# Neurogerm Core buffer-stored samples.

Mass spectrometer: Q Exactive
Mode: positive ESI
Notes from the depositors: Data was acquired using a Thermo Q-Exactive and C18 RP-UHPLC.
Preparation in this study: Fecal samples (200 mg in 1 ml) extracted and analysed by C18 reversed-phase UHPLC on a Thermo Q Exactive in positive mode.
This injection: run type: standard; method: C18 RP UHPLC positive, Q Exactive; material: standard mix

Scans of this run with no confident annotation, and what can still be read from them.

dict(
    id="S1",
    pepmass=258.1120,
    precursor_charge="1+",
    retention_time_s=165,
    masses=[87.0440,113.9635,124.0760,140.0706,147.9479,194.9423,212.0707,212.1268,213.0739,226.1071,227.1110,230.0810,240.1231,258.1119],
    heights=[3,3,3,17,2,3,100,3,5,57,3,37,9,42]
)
Likely formula C15H15NO3 ([M+H]+, ion C15H16NO3+). This scan alone may not settle the call.
Assigned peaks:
  140.0706 C7H10NO2+
  212.0707 C13H10NO2+
  230.0810 C13H12NO3+
  258.1119 precursor

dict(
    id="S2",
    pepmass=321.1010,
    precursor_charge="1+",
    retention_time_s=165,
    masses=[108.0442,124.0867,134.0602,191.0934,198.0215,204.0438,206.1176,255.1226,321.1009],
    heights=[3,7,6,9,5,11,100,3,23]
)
[M+H]+ of C14H16N4O3S, probably N4-Acetylsulfamethazine, CC(=O)Nc1ccc(S(=O)(=O)Nc2nc(C)cc(C)n2)cc1.
Assigned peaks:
  124.0867 C6H10N3+ (*Nc1nc(C)cc(C)n1)
  134.0602 C8H8NO+ (*c1ccc(NC(C)=O)cc1)
  191.0934 C9H11N4O+
  198.0215 C8H8NO3S+ (*S(=O)(=O)c1ccc(NC(C)=O)cc1)
  204.0438 C6H10N3O3S+
  206.1176 C12H16NO2+
  321.1009 precursor
Possible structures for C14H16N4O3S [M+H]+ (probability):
  N4-Acetylsulfamethazine, CC(=O)Nc1ccc(S(=O)(=O)Nc2nc(C)cc(C)n2)cc1: 0.74
  CC(=O)Nc1ccc(S(=O)(=O)Nc2cc(C)nc(C)n2)cc1: 0.07
  other: 0.19

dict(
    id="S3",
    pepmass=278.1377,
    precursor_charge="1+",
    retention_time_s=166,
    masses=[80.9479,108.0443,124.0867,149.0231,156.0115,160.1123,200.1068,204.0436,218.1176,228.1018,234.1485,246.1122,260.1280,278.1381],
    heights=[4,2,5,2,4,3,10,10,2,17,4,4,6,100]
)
Likely formula C15H19NO4 ([M+H]+, ion C15H20NO4+).
Assigned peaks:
  108.0443 C6H6NO+
  149.0231 C8H5O3+
  160.1123 C11H14N+
  200.1068 C13H14NO+
  218.1176 C13H16NO2+
  228.1018 C14H14NO2+
  234.1485 C14H20NO2+
  246.1122 C14H16NO3+
  260.1280 C15H18NO3+
  278.1381 precursor

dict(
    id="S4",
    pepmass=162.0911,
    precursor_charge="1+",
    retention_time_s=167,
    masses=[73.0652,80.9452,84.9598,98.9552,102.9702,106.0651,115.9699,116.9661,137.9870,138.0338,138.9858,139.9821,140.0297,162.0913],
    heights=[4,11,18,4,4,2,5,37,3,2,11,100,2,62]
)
Ion formula C10H12NO+; adduct and structure open. Much of the strong signal is not assigned to this ion.

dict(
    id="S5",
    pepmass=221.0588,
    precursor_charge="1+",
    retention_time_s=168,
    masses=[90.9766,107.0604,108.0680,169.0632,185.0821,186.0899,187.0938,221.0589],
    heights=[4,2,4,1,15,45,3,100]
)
Likely formula C10H9ClN4 ([M+H]+, ion C10H10ClN4+).
Assigned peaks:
  185.0821 C10H9N4+
  186.0899 C10H10N4+•
  221.0589 precursor
Possible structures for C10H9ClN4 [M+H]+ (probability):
  4-N-(6-chloropyridazin-3-yl)benzene-1,4-diamine, Nc1ccc(Nc2ccc(Cl)nn2)cc1: 0.22
  Nc1ccc(Nc2nccc(Cl)n2)cc1 (in silico): 0.03
  other: 0.75

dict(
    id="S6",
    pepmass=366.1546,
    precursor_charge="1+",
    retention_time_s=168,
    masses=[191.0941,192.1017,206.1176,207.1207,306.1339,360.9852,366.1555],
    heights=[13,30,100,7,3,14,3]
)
Ion formula probably C18H24NO7+.
Assigned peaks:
  191.0941 C11H13NO2+•
  192.1017 C11H14NO2+
  206.1176 C12H16NO2+
  366.1555 precursor

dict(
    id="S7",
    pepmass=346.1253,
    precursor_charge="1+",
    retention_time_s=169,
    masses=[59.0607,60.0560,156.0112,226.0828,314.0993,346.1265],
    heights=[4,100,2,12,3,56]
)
Ion formula probably C16H21NNaO6+. Another ion of the same compound would help confirm this.
Assigned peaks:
  226.0828 C12H13NNaO2+
  346.1265 precursor

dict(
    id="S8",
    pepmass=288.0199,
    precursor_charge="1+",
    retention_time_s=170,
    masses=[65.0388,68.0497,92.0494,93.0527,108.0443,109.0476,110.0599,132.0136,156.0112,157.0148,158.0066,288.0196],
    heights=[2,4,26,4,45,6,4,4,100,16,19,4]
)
[M+H]+ of C10H10ClN3O3S; best candidate, uncertain: Cc1onc(NS(=O)(=O)c2ccc(N)cc2)c1Cl.
Assigned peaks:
  92.0494 C6H6N+
  108.0443 C6H6NO+
  110.0599 C6H8NO+
  156.0112 C6H6NO2S+
  288.0196 precursor
Possible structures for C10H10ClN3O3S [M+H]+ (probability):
  Cc1onc(NS(=O)(=O)c2ccc(N)cc2)c1Cl: 0.67
  other: 0.33

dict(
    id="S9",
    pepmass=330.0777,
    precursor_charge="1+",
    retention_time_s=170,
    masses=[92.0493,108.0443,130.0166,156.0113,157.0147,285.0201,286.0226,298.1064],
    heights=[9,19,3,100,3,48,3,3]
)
Mass differences fit C2H7N to 285.0201. Fragments with one fitting formula: 92.0493 C6H6N+. Formula candidates: C17H16NO4S+ (score 0.10, explains 80%). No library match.

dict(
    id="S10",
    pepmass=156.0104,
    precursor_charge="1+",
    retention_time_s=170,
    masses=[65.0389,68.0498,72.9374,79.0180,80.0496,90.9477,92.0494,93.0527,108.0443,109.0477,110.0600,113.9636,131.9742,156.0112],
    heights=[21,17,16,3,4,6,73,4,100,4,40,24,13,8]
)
Likely formula C6H5NO2S ([M+H]+, ion C6H6NO2S+).
Assigned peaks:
  65.0389 C5H5+
  68.0498 C4H6N+
  92.0494 C6H6N+
  108.0443 C6H6NO+
  113.9636 C3NO2S+
  156.0112 precursor

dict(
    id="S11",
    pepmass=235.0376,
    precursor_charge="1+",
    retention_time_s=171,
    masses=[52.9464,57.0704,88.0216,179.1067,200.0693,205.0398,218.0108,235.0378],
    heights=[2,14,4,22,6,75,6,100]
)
Ion formula probably C10H8ClN4O+.

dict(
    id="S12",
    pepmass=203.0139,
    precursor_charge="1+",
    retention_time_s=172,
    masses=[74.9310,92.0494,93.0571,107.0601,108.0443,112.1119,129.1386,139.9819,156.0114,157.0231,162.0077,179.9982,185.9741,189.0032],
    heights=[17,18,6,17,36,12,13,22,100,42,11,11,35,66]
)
No formula scored well. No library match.

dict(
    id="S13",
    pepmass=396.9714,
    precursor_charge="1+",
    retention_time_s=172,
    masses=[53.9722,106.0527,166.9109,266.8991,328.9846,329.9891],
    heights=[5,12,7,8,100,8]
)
Reads as inorganic or metal-containing ion.

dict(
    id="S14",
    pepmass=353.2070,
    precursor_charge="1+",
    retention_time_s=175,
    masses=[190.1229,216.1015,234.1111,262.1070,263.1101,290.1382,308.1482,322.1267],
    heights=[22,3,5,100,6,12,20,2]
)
Mass differences fit C2H7N to 308.1482. Formula candidates: C18H29N2O5+ (score 0.12, explains 44%). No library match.

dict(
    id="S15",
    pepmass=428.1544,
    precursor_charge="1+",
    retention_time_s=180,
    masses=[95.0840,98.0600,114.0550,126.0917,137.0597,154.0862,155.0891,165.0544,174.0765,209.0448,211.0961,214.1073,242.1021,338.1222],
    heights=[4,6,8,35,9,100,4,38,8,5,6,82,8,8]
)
Ion formula probably C19H26NO10+.
Assigned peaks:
  98.0600 C5H8NO+
  114.0550 C5H8NO2+
  126.0917 C7H12NO+
  137.0597 C8H9O2+
  154.0862 C8H12NO2+
  165.0544 C9H9O3+
  174.0765 C7H12NO4+
  209.0448 C10H9O5+
  211.0961 C11H15O4+
  214.1073 C10H16NO4+
  242.1021 C11H16NO5+
  338.1222 C16H20NO7+

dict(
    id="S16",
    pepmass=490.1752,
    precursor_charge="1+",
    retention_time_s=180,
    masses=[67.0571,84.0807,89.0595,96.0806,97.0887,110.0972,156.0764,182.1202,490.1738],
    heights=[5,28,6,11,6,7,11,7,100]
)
Fragments with one fitting formula: 156.0764 C6H10N3O2+, 110.0972 C7H12N+, 96.0806 C6H10N+, 89.0595 C4H9O2+, 84.0807 C5H10N+. Often a marker: 89.0595 (polyethylene glycol unit), 84.0807 (lysine or pipecolate immonium); isomers are possible. No formula scored well. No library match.

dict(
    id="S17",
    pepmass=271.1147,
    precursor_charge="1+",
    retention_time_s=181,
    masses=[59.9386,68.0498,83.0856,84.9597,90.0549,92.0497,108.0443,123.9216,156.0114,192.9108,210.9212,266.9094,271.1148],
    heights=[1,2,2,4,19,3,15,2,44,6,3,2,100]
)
Fragments with one fitting formula: 90.0549 C3H8NO2+. No formula scored well. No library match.

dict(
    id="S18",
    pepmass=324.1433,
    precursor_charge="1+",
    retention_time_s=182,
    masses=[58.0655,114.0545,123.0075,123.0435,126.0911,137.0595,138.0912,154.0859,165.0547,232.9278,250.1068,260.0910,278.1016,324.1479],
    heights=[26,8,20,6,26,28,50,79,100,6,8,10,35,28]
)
Mass differences fit C2H6O to 278.1016. Formula candidates: C16H22NO6+ (score 0.85, explains 93%). Under C16H22NO6+: peaks explained: 278.1016 C14H16NO5+, 260.0910 C14H14NO4+, 250.1068 C13H16NO4+, 165.0547 C9H9O3+, 154.0859 C8H12NO2+, 137.0595 C8H9O2+, 123.0435 C7H7O2+. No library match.

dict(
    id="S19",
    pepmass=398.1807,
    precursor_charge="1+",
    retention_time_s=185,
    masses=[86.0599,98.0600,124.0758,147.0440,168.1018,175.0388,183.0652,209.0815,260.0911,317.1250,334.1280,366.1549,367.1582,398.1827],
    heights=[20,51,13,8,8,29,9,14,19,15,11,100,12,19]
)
Mass differences fit CH4O to 366.1549. Fragments with one fitting formula: 86.0599 C4H8NO+. Formula candidates: C19H28NO8+ (score 0.50, explains 87%). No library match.

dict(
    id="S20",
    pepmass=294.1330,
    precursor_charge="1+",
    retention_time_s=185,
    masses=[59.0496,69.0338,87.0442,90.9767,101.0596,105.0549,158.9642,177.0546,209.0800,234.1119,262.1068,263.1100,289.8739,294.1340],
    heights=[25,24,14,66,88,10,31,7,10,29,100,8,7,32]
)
Likely formula C15H19NO5 ([M+H]+, ion C15H20NO5+).
Assigned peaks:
  59.0496 C3H7O+
  69.0338 C4H5O+
  87.0442 C4H7O2+
  101.0596 C5H9O2+
  105.0549 C4H9O3+
  177.0546 C10H9O3+
  209.0800 C11H13O4+
  234.1119 C13H16NO3+
  262.1068 C14H16NO4+
  294.1340 precursor

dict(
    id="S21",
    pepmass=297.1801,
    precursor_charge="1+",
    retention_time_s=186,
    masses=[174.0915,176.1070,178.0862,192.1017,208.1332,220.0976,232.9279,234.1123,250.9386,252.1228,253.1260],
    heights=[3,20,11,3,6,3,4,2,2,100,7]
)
Ion formula probably C15H25N2O4+. The call may need more than this one scan.
Assigned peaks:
  176.1070 C11H14NO+
  178.0862 C10H12NO2+
  208.1332 C12H18NO2+
  252.1228 C13H18NO4+

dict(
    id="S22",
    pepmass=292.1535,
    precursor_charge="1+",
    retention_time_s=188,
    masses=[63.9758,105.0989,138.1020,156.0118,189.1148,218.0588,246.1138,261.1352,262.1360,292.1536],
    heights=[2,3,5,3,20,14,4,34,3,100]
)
Formula candidates: C16H22NO4+ (score 0.73, explains 63%). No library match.

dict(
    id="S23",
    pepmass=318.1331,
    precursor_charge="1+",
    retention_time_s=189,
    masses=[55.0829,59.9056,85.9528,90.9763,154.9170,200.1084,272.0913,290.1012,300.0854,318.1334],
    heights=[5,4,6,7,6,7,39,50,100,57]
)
Ion formula probably C17H20NO5+. This scan alone may not settle the call.

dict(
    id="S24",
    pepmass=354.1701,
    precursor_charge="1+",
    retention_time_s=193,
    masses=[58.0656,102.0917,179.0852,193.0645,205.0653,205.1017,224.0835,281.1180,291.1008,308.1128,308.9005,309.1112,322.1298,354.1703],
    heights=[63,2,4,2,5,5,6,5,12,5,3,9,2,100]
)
Ion formula probably C21H24NO4+.
Assigned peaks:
  58.0656 C3H8N+
  179.0852 C14H11+
  205.0653 C15H9O+
  205.1017 C16H13+
  281.1180 C18H17O3+
  291.1008 C19H15O3+
  309.1112 C19H17O4+
  354.1703 precursor

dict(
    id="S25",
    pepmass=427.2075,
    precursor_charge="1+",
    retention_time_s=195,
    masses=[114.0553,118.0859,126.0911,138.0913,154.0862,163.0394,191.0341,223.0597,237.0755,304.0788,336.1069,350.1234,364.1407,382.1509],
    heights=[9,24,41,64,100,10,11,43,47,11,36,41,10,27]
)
Mass differences fit C2H7N to 382.1509. Fragments with one fitting formula: 118.0859 C5H12NO2+, 114.0553 C5H8NO2+. Formula candidates: C20H31N2O8+ (score 0.24, explains 82%). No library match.

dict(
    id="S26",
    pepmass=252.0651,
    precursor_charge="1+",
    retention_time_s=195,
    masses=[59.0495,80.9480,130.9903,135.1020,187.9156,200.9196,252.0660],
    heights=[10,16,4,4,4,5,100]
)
Ion formula probably C15H10NO3+. Possibly formed in the source.

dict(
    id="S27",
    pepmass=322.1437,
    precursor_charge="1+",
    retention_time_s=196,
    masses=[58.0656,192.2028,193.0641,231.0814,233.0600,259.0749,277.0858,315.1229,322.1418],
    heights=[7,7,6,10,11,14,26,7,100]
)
Mass differences fit C2H7N to 277.0858, C3H9NO2 to 231.0814. Formula candidates: C20H20NO3+ (score 0.85, explains 80%). Under C20H20NO3+: main product ions: 277.0858 C18H13O3+, 259.0749 C18H11O2+, 233.0600 C16H9O2+, 231.0814 C17H11O+, 193.0641 C14H9O+, 58.0656 C3H8N+. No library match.

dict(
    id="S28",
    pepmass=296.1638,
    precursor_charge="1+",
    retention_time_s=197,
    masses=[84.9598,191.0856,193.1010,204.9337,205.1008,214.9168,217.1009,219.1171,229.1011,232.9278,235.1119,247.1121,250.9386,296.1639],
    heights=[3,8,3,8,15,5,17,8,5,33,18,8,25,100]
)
Mass differences fit C3H9NO2 to 205.1008. No formula scored well. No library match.

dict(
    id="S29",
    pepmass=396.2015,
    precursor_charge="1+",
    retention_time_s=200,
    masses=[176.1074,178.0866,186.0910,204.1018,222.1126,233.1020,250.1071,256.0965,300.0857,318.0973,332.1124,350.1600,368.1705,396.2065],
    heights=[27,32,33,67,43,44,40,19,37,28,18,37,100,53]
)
Reads as calcium adduct ion (CaC16H36O8+).
